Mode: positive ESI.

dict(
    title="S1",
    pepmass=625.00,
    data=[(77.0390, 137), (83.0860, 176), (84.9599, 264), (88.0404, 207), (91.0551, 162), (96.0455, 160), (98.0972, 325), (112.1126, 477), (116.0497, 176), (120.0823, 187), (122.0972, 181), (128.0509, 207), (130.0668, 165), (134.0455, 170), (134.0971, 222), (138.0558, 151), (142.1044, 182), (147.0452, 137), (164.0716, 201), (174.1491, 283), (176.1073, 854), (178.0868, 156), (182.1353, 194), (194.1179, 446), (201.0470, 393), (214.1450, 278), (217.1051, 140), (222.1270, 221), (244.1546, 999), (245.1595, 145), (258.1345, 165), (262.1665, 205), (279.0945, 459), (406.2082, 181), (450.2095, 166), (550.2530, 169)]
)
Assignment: Likely inorganic or metal-containing ion. This scan alone may not settle the call. (p = 0.78). Observed at 2.2 min.

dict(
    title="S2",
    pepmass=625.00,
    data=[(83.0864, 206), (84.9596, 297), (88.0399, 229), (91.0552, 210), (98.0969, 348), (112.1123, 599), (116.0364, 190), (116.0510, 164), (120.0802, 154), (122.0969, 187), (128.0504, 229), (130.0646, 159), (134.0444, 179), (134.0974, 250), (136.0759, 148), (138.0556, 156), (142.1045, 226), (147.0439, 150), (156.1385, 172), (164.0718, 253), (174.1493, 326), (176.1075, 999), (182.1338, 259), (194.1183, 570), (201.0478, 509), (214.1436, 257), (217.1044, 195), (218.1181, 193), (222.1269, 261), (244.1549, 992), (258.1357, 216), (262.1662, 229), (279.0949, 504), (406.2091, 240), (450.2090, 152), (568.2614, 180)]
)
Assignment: Likely inorganic or metal-containing ion. This scan alone may not settle the call. (p = 0.78). Observed at 2.2 min.

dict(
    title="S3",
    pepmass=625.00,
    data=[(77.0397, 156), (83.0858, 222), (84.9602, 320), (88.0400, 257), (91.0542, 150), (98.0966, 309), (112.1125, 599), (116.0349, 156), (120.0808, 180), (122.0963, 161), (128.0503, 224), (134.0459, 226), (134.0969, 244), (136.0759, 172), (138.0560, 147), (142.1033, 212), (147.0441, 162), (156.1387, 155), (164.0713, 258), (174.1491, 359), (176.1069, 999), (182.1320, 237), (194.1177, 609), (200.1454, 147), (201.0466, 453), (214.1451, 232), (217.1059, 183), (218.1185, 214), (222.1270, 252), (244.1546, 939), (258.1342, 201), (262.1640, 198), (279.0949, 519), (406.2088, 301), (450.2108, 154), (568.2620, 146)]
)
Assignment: Likely inorganic or metal-containing ion. This scan alone may not settle the call. (p = 0.78). Observed at 2.2 min.

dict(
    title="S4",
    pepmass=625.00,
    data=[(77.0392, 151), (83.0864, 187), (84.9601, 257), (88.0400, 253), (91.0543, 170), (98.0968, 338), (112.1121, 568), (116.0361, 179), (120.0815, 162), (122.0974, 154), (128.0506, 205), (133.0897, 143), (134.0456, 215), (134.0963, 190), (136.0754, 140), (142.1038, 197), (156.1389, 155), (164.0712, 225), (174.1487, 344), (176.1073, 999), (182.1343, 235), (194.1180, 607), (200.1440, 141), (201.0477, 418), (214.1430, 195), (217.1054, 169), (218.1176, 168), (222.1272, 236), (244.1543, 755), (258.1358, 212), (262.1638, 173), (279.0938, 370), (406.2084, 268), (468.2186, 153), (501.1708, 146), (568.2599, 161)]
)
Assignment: Likely inorganic or metal-containing ion. This scan alone may not settle the call. (p = 0.78). Observed at 2.2 min.

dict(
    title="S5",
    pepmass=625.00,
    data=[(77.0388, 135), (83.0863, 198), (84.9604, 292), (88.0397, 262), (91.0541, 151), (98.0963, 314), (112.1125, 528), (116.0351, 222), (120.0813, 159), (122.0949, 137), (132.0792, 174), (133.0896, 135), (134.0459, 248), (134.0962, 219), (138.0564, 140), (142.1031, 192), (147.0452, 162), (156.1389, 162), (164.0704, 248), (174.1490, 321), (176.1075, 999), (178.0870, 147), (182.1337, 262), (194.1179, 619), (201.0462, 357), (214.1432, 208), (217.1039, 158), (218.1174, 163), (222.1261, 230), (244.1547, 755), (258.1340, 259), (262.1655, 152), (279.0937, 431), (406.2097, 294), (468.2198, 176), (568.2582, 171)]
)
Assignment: Likely inorganic or metal-containing ion. This scan alone may not settle the call. (p = 0.78). Observed at 2.2 min.

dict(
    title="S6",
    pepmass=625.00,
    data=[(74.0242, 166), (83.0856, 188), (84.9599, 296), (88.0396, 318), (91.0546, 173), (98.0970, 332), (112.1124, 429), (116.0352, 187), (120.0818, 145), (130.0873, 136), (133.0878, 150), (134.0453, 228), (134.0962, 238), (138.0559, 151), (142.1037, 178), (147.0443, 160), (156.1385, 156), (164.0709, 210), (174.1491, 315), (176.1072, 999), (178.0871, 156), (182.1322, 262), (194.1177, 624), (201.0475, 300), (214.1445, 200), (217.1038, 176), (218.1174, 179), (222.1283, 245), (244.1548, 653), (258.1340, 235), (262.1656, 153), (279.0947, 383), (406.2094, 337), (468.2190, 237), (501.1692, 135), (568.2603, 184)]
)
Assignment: Likely inorganic or metal-containing ion. This scan alone may not settle the call. (p = 0.78). Observed at 2.2 min.

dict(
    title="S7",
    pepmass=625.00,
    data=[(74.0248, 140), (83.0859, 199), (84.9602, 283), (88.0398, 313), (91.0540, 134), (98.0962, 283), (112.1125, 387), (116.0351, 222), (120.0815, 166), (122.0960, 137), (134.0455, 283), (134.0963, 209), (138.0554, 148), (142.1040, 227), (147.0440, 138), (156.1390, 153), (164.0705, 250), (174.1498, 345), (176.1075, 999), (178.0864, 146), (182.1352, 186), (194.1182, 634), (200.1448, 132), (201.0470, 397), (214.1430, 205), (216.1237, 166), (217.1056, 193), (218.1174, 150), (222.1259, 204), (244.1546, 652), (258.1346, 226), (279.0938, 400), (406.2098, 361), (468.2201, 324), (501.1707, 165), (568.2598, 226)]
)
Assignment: Likely inorganic or metal-containing ion. This scan alone may not settle the call. (p = 0.78). Observed at 2.2 min.

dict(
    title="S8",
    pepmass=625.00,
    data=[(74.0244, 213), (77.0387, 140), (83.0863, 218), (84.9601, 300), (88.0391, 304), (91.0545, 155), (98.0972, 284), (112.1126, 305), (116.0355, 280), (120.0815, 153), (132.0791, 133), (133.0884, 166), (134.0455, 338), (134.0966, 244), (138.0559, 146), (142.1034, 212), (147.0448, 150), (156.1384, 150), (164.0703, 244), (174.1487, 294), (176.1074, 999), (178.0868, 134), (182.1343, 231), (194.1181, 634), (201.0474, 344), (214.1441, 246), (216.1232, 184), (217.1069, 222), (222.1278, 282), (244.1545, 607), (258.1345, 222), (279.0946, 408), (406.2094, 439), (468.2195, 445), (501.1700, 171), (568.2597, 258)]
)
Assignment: Likely inorganic or metal-containing ion. This scan alone may not settle the call. (p = 0.78). Observed at 2.2 min.

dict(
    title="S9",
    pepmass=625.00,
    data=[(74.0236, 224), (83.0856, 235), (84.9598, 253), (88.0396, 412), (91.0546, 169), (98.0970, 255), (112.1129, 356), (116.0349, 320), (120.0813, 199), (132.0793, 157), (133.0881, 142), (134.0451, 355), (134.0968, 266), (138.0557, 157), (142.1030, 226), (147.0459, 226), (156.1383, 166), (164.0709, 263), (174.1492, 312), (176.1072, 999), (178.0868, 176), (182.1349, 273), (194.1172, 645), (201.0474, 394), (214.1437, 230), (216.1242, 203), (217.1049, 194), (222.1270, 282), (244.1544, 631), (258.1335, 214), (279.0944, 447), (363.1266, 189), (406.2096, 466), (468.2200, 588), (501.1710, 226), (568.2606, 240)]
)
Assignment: Likely inorganic or metal-containing ion. This scan alone may not settle the call. (p = 0.78). Observed at 2.2 min.

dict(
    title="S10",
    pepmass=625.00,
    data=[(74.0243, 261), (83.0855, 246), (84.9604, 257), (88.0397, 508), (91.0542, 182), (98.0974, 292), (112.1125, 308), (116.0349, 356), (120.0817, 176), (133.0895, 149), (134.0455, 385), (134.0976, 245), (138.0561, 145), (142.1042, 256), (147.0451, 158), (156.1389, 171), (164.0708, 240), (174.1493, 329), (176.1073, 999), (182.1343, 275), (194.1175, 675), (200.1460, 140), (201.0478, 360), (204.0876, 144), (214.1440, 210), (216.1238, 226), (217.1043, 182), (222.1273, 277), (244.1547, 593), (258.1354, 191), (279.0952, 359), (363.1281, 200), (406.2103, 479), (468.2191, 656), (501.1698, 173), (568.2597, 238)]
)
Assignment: Likely inorganic or metal-containing ion. This scan alone may not settle the call. (p = 0.78). Observed at 2.2 min.

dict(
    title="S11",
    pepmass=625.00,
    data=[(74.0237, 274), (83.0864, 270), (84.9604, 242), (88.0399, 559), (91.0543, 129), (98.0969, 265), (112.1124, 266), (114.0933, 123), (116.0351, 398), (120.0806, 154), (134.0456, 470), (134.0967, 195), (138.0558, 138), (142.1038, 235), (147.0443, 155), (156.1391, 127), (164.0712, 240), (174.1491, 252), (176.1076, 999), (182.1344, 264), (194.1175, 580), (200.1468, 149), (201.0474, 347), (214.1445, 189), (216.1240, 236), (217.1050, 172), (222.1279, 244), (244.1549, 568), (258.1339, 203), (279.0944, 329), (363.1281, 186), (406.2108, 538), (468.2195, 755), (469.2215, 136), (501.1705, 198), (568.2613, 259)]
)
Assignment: Likely inorganic or metal-containing ion. This scan alone may not settle the call. (p = 0.78). Observed at 2.2 min.

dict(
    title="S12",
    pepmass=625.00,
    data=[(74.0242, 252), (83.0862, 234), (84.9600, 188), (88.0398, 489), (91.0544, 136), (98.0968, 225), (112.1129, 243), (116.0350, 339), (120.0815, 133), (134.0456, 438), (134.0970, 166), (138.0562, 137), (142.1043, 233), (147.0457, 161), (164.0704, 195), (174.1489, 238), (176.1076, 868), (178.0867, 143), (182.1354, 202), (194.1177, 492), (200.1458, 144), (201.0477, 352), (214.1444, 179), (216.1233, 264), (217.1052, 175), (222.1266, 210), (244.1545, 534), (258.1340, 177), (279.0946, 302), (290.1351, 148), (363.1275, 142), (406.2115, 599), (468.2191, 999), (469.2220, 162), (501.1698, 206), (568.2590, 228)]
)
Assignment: Likely inorganic or metal-containing ion. This scan alone may not settle the call. (p = 0.78). Observed at 2.2 min.

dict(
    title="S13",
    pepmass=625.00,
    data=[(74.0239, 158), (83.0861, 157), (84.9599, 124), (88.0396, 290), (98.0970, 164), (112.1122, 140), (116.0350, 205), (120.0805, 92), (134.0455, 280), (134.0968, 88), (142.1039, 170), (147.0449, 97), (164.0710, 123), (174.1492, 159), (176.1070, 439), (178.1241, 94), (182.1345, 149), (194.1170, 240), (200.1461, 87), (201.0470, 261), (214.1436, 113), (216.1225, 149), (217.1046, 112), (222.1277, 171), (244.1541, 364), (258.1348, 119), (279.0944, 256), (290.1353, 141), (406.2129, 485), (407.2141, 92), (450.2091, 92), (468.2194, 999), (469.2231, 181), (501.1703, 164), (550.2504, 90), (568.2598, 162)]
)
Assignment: Likely inorganic or metal-containing ion. This scan alone may not settle the call. (p = 0.78). Observed at 2.2 min.

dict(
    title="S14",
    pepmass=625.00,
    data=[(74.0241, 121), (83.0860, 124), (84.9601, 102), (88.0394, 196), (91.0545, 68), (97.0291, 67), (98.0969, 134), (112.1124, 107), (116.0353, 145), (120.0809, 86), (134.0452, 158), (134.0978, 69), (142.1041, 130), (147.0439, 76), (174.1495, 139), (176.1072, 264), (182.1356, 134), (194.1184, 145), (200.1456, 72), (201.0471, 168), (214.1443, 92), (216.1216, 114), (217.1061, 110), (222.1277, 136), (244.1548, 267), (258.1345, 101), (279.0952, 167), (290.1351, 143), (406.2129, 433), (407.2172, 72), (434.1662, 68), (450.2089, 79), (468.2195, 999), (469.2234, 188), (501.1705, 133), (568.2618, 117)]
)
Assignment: Likely inorganic or metal-containing ion. This scan alone may not settle the call. (p = 0.78). Observed at 2.2 min.

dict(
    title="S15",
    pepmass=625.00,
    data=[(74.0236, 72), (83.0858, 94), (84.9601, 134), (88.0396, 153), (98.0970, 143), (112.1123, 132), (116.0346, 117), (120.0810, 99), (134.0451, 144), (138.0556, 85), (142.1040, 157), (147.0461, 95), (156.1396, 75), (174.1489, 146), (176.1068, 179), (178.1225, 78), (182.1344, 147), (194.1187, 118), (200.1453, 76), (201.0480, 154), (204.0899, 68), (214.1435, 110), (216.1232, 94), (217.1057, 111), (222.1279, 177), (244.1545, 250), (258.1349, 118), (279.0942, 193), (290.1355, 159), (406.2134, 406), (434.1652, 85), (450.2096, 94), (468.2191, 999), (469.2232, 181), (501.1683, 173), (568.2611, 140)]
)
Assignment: Likely inorganic or metal-containing ion. This scan alone may not settle the call. (p = 0.78). Observed at 2.2 min.

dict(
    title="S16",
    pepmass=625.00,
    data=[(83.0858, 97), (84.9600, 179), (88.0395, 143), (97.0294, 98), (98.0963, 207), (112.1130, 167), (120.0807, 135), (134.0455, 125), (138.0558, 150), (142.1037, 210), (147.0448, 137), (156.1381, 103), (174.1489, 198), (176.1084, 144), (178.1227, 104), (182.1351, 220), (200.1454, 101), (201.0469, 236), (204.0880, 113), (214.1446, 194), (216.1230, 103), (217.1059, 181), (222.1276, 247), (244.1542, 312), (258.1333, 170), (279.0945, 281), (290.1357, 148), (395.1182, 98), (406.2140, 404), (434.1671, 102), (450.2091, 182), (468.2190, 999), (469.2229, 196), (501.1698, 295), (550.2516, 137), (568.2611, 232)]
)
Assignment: Likely inorganic or metal-containing ion. This scan alone may not settle the call. (p = 0.78). Observed at 2.3 min.

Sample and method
Source given for the study: cover crops
Setting: hydroponic
Material: root exudate
Method: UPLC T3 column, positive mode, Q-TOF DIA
Title: CoverCrop RootExudates LCMS/MS DIA
MassIVE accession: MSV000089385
